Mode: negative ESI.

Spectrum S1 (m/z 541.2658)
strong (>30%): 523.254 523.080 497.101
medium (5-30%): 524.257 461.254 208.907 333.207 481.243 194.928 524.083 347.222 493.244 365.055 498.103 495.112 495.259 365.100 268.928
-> Ion formula probably C27H41O11-. Much of the strong signal is not assigned to this ion. CE 35.
